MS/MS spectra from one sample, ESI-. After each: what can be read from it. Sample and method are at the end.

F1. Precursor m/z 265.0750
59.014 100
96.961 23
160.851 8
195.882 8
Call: C10H17O6S-; most likely C10H18O6S as [M-H]-. No structure assigned. Estimated probability 0.71. Retention 105 s. Energy setting: 77.
Annotated peaks: 59.014: C2H3O2-; 96.961: HO4S-

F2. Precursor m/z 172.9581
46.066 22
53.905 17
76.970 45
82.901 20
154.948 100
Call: Tentative composition C2H5O5S2-. Estimated probability 0.72. The spectrum may be mixed. Retention 106 s. Energy setting: 77.
Annotated peaks: 76.970: CHO2S- loss of CH4O3S; 154.948: C2H3O4S2- loss of H2O

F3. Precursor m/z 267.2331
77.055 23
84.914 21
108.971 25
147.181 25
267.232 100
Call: Tentative composition C17H31O2-. A better scan would help confirm this. Retention 106 s. Energy setting: 77.

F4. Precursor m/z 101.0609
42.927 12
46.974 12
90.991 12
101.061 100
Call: The ion is C5H9O2-. A better scan would help confirm this. Retention 106 s. Energy setting: 77.

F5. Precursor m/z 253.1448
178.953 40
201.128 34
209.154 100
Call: C14H21O4-; most likely C14H22O4 as [M-H]-. No structure assigned. A better scan would help confirm this. Estimated probability 0.73. The spectrum may be mixed. Retention 107 s. Energy setting: 77.
Possible structures for C14H22O4 [M-H]- (probability): 0.32 C=C1C(=O)OC(CCCCCCCC)C1C(=O)O; 0.68 something else
Annotated peaks: 209.154: C13H21O2- loss of CO2

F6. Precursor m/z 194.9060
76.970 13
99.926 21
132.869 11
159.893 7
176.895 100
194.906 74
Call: Likely inorganic or metal-containing ion. Estimated probability 0.80. Retention 107 s. Energy setting: 77.

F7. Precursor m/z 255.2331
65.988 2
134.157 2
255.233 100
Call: The ion is C16H31O2-. A better scan would help confirm this. Retention 108 s. Energy setting: 77.

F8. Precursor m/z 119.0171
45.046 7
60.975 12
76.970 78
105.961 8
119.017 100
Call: Tentative composition C4H7O2S-. Estimated probability 0.83. Retention 108 s. Energy setting: 77.
Annotated peaks: 60.975: CHOS- loss of C3H6O; 76.970: CHO2S- loss of C3H6; 119.017: precursor

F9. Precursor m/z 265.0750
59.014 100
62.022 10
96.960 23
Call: C10H17O6S-; most likely C10H18O6S as [M-H]-. No structure assigned. Estimated probability 0.85. Retention 108 s. Energy setting: 77.
Annotated peaks: 59.014: C2H3O2-; 96.960: HO4S-

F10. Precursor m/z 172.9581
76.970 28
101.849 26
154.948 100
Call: Tentative composition C2H5O5S2-. Estimated probability 0.85. The spectrum may be mixed. Retention 110 s. Energy setting: 77.
Annotated peaks: 76.970: CHO2S- loss of CH4O3S; 154.948: C2H3O4S2- loss of H2O

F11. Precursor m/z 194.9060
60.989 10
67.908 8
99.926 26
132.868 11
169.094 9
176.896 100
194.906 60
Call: Likely inorganic or metal-containing ion. A better scan would help confirm this. Estimated probability 0.78. Retention 111 s. Energy setting: 77.

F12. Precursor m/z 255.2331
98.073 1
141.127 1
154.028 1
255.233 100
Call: The ion is C16H31O2-. A better scan would help confirm this. Retention 111 s. Energy setting: 77.

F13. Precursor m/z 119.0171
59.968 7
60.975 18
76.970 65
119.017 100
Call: Tentative composition C4H7O2S-. Likely class: Sulfonyls. Estimated probability 0.51. Retention 111 s. Energy setting: 77.
Annotated peaks: 60.975: CHOS- loss of C3H6O; 76.970: CHO2S- loss of C3H6; 119.017: precursor

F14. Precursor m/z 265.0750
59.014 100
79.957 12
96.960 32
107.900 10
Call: C10H17O6S-; most likely C10H18O6S as [M-H]-. No structure assigned. A better scan would help confirm this. Estimated probability 0.79. Retention 112 s. Energy setting: 77.
Annotated peaks: 59.014: C2H3O2-; 96.960: HO4S-

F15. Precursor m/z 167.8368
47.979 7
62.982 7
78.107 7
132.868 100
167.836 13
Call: Likely inorganic or metal-containing ion. Estimated probability 0.65. Retention 113 s. Energy setting: 77.

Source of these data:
Instrument: Thermo Orbitrap Exploris 240
Sample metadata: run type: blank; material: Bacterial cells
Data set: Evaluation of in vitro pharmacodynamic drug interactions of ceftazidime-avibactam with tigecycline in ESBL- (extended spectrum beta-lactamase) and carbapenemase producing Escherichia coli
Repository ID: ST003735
